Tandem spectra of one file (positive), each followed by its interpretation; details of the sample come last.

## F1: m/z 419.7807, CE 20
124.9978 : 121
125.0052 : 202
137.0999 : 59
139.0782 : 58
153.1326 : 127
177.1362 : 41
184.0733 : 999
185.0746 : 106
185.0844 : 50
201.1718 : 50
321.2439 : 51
Reads as multiply charged ion. Another ion of the same compound would help confirm this. Elutes at 157 s.

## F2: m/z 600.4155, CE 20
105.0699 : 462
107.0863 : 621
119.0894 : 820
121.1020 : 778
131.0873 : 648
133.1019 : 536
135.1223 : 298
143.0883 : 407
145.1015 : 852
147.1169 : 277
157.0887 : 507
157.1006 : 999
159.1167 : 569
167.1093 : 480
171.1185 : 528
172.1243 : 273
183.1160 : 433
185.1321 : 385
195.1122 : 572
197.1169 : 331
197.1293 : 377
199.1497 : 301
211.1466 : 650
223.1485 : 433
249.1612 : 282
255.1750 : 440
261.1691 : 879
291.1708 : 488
Fragments with one fitting formula: 159.1167 C12H15+, 157.1006 C12H13+, 147.1169 C11H15+, 145.1015 C11H13+, 133.1019 C10H13+, 107.0863 C8H11+, 105.0699 C8H9+. Elutes at 158 s.

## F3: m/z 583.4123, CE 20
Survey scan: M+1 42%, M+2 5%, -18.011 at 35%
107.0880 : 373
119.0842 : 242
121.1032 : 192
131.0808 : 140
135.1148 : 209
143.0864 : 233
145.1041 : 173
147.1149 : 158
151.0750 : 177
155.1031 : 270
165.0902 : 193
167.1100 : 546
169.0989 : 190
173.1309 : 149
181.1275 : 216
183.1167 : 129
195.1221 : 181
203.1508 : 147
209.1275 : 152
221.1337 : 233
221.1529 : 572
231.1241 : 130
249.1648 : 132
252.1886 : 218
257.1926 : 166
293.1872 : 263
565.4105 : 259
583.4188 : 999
Fragments with one fitting formula: 143.0864 C11H11+, 131.0808 C5H11N2O2+. Elutes at 158 s.

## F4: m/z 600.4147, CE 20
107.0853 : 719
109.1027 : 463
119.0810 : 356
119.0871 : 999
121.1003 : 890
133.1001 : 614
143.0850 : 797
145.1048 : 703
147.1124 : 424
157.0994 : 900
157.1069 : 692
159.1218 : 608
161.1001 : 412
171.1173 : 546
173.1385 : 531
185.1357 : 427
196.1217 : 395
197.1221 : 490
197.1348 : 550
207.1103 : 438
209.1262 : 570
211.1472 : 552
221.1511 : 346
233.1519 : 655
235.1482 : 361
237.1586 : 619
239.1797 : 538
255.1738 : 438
Fragments with one fitting formula: 171.1173 C13H15+, 147.1124 C6H15N2O2+, 143.0850 C11H11+, 119.0810 C4H11N2O2+, 107.0853 C8H11+. Elutes at 158 s.

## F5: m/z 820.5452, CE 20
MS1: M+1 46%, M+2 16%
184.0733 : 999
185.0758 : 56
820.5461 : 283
Likely the lipid PC 38:7;O (C46H78NO9P, [M+H]+). A better scan would help confirm this. Elutes at 159 s.
Fragment ions: 184.0733 C5H15NO4P+ | 820.5461 C46H79NO9P+ precursor

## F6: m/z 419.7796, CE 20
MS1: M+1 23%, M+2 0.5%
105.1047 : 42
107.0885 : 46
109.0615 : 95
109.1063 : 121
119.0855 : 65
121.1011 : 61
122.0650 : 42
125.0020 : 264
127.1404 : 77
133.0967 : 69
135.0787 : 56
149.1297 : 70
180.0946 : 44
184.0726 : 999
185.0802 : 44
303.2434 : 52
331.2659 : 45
Reads as multiply charged ion. Another ion of the same compound would help confirm this. Elutes at 159 s.

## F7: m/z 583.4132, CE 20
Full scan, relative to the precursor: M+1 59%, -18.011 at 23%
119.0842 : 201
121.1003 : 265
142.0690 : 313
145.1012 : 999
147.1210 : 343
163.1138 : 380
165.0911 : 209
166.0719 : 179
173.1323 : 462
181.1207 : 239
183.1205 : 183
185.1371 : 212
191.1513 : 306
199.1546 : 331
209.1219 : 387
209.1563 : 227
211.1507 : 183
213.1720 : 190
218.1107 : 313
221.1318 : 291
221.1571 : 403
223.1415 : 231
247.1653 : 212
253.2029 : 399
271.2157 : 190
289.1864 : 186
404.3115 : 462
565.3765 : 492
Composition C40H55O3+; not identified further. Another ion of the same compound would help confirm this. Much of the strong signal is not assigned to this ion. Elutes at 159 s.

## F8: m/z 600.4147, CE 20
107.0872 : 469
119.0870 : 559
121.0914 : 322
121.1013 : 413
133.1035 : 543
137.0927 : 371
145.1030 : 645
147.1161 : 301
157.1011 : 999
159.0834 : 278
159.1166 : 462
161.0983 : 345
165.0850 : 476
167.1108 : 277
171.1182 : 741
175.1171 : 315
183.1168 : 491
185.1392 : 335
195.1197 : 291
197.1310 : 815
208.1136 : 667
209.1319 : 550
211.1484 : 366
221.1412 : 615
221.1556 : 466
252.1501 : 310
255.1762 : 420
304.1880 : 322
Fragments with one fitting formula: 159.1166 C12H15+, 157.1011 C12H13+, 147.1161 C11H15+. Elutes at 159 s.

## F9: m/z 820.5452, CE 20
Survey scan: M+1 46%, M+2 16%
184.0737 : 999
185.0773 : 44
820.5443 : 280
C46H79NO9P+; most likely C46H78NO9P as [M+H]+. No structure assigned. Elutes at 159 s.
Fragment ions: 184.0737 C5H15NO4P+ | 820.5443 C46H79NO9P+ precursor

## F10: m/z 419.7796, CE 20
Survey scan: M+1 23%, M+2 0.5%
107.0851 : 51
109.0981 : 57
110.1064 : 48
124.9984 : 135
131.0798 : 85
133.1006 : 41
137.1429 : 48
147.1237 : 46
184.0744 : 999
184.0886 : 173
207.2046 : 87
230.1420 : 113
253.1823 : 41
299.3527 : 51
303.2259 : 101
Reads as multiply charged ion. Another ion of the same compound would help confirm this. Elutes at 159 s.

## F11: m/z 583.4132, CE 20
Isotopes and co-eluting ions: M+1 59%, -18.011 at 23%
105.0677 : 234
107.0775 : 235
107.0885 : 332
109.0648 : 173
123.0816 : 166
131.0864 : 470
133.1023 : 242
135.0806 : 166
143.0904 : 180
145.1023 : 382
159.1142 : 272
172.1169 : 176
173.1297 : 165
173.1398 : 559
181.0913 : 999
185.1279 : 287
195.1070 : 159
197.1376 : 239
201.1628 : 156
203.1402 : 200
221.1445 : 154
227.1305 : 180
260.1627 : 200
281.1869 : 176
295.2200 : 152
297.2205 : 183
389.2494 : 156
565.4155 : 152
Composition C40H55O3+; not identified further. Another ion of the same compound would help confirm this. Much of the strong signal is not assigned to this ion. Elutes at 159 s.

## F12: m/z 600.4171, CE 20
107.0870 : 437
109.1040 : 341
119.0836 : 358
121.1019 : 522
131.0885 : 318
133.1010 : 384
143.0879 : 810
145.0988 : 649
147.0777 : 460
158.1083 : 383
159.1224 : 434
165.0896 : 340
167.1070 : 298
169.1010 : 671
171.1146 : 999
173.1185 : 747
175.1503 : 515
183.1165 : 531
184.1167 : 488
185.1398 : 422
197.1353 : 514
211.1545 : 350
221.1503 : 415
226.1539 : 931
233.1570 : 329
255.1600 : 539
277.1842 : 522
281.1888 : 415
Fragments with one fitting formula: 169.1010 C13H13+, 133.1010 C10H13+. Elutes at 160 s.

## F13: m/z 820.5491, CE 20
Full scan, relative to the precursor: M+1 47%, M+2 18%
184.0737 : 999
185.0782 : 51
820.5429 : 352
Likely the lipid PC 38:7;O (C46H78NO9P, [M+H]+). Elutes at 160 s.
Fragment ions: 184.0737 C5H15NO4P+ | 820.5429 C46H79NO9P+ precursor

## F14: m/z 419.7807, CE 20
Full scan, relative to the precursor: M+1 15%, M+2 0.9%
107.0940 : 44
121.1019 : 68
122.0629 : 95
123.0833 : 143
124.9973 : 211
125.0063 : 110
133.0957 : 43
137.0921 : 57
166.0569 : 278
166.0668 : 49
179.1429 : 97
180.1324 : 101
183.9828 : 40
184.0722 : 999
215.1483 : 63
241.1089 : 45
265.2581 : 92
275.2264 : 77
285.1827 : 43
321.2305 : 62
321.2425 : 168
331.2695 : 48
Reads as multiply charged ion. Another ion of the same compound would help confirm this. Elutes at 160 s.

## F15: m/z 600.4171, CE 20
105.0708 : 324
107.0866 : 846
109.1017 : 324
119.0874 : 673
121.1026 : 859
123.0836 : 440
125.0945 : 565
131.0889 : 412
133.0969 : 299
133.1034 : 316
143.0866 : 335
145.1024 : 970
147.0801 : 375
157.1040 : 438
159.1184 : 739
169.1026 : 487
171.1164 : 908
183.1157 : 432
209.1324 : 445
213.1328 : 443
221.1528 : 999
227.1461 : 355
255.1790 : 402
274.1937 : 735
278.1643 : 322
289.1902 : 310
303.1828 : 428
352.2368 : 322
Fragments with one fitting formula: 171.1164 C13H15+, 133.0969 C5H13N2O2+, 109.1017 C8H13+, 105.0708 C8H9+. Elutes at 160 s.

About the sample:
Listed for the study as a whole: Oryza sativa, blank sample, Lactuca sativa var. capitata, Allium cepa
Instrument: Waters Xevo G2 Q-Tof
Run details: tissue: leaf, stem; growth med: soil (promix and vermiculite); organism: Momordica charantia var. pavel
Study: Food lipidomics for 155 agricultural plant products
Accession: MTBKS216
